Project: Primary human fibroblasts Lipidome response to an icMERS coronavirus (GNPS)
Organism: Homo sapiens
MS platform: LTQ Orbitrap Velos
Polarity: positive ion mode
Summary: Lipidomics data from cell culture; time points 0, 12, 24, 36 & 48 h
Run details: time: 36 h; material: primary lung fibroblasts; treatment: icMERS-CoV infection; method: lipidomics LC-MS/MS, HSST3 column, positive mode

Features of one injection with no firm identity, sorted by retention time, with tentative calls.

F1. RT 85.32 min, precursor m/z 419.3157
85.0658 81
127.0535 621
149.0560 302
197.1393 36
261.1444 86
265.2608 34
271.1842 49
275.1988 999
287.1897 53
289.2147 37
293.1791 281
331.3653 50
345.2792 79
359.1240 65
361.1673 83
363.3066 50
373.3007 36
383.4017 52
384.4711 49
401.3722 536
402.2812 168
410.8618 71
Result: Best ion formula, uncertain: C26H43O4+.
Fragment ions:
- 345.2792: C23H37O2+ (C3H6O2 lost)
- 275.1988: C18H27O2+
- 127.0535: C10H7+

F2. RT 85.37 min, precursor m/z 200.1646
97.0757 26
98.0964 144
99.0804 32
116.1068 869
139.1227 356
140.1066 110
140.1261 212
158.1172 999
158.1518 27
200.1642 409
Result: Likely formula C11H21NO2 ([M+H]+, ion C11H22NO2+).
Fragment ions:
- 200.1642: precursor
- 158.1172: C8H16NO2+ (C3H6 lost)
- 140.1066: C8H14NO+ (C3H8O lost)
- 116.1068: C6H14NO+ (C5H8O lost)
- 98.0964: C6H12N+

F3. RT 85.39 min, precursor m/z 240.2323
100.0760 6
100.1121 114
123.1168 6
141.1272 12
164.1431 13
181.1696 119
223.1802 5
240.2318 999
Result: Best ion formula, uncertain: C15H30NO+.

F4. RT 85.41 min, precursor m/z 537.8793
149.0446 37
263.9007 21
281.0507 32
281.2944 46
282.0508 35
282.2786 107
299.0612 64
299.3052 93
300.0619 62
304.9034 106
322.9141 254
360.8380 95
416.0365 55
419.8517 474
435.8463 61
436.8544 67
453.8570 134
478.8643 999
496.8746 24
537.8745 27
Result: Likely inorganic or metal-containing ion.

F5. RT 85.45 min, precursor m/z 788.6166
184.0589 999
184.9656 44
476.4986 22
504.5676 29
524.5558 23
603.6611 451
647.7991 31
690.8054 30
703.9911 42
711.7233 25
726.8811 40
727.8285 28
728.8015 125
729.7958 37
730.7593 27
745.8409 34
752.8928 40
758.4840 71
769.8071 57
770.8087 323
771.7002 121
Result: Best ion formula, uncertain: C44H87NO8P+. This scan alone may not settle the call.

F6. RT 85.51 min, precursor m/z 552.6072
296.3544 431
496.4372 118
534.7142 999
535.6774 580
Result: Best ion formula, uncertain: C37H78NO+.

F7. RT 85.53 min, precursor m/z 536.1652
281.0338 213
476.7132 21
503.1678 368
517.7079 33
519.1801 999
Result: Likely siloxane background ion. This scan alone may not settle the call.

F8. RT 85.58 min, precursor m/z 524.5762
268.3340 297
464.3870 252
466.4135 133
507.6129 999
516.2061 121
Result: Best ion formula, uncertain: C35H74NO+.

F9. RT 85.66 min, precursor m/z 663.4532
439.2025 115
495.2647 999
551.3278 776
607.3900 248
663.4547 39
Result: [M+H]+ of C42H63O4P; probably Tris(2,4-di-tert-butylphenyl)phosphate, CC(C)(C)c1ccc(OP(=O)(Oc2ccc(C(C)(C)C)cc2C(C)(C)C)Oc2ccc(C(C)(C)C)cc2C(C)(C)C)c(C(C)(C)C)c1 or a near isomer. Class: Organic phosphoric acids and derivatives.
Fragment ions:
- 663.4547: precursor
- 607.3900: C38H56O4P+ (C4H8 lost)
- 551.3278: C34H48O4P+
- 495.2647: C30H40O4P+
- 439.2025: C26H32O4P+
Ranked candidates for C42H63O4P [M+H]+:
- Tris(2,4-di-tert-butylphenyl)phosphate, CC(C)(C)c1ccc(OP(=O)(Oc2ccc(C(C)(C)C)cc2C(C)(C)C)Oc2ccc(C(C)(C)C)cc2C(C)(C)C)c(C(C)(C)C)c1 0.49
- tris(3,5-ditert-butylphenyl) phosphate, CC(C)(C)c1cc(OP(=O)(Oc2cc(C(C)(C)C)cc(C(C)(C)C)c2)Oc2cc(C(C)(C)C)cc(C(C)(C)C)c2)cc(C(C)(C)C)c1 0.04
- none of these 0.47

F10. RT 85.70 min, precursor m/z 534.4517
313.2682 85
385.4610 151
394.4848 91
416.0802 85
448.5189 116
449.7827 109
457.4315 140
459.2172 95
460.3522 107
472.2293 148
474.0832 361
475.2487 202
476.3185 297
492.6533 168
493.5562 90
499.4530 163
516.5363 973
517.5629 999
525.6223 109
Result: Best ion formula, uncertain: C33H60NO4+. This scan alone may not settle the call.

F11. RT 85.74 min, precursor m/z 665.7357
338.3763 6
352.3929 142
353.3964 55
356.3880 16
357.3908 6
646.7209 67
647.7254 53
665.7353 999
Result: Likely inorganic or metal-containing ion. This scan alone may not settle the call.

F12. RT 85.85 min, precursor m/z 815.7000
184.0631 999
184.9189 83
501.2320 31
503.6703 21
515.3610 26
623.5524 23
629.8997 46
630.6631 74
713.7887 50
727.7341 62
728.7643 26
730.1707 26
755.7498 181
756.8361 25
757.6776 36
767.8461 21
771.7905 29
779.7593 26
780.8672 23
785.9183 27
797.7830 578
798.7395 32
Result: Best ion formula, uncertain: C47H96N2O6P+.

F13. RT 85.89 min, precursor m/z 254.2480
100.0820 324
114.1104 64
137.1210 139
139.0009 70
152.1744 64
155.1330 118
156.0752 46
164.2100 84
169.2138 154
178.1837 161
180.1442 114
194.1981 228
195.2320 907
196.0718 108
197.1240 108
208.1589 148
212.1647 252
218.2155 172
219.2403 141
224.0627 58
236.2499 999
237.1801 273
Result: Best ion formula, uncertain: C16H32NO+. This scan alone may not settle the call. Some main peaks are unassigned, so the spectrum may be mixed.

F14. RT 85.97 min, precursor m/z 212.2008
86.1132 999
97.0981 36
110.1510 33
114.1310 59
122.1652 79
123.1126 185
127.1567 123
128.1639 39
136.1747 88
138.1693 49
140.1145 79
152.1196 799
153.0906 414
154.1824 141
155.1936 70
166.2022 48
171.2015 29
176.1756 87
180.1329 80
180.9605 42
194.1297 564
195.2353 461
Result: Best ion formula, uncertain: C13H26NO+. Some main peaks are unassigned, so the spectrum may be mixed.

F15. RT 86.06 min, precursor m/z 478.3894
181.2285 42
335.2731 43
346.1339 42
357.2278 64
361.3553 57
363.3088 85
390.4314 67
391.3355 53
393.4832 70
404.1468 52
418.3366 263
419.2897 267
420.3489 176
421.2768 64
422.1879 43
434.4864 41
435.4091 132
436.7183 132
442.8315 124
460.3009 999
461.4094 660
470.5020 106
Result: Best ion formula, uncertain: C29H52NO4+.

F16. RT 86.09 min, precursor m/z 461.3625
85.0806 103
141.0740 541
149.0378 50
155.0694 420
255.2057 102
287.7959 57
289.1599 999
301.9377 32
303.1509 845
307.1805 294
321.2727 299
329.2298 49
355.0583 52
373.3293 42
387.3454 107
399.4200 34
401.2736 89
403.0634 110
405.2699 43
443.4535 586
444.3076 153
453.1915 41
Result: Composition C29H49O4+; not identified further. This scan alone may not settle the call. Some main peaks are unassigned, so the spectrum may be mixed.

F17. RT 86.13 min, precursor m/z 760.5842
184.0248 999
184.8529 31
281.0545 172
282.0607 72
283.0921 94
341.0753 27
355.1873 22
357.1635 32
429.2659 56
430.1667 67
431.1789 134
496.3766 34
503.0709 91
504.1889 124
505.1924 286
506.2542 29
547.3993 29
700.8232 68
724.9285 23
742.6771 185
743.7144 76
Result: Tentatively the lipid PC 34:1 (C42H83NO8P, [M]+).
Fragment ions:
- 283.0921: C10H20O7P+
- 184.0248: C7H6NO5+

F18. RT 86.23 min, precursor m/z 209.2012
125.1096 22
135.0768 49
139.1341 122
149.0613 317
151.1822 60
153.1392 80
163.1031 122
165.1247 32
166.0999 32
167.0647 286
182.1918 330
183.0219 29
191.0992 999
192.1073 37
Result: Composition C13H25N2+; not identified further. This scan alone may not settle the call. Some main peaks are unassigned, so the spectrum may be mixed.

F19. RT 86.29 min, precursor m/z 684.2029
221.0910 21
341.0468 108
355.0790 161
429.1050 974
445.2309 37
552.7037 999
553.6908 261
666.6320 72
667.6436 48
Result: Likely siloxane background ion. This scan alone may not settle the call.

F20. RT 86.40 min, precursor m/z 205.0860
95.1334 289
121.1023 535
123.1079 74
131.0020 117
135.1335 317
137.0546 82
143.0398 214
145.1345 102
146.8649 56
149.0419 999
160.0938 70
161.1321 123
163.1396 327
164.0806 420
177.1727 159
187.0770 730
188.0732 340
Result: Best ion formula, uncertain: C12H13O3+. This scan alone may not settle the call. Some main peaks are unassigned, so the spectrum may be mixed.

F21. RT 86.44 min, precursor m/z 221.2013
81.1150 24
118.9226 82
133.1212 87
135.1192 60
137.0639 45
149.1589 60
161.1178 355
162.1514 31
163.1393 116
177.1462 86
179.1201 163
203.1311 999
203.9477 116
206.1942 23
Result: Unassigned.

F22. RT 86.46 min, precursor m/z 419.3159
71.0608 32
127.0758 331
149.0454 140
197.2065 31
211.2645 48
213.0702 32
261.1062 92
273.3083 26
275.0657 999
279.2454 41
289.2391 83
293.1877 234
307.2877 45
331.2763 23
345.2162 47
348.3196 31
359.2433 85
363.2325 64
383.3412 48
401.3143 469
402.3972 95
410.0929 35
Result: Best ion formula, uncertain: C26H43O4+. This scan alone may not settle the call. Some main peaks are unassigned, so the spectrum may be mixed.
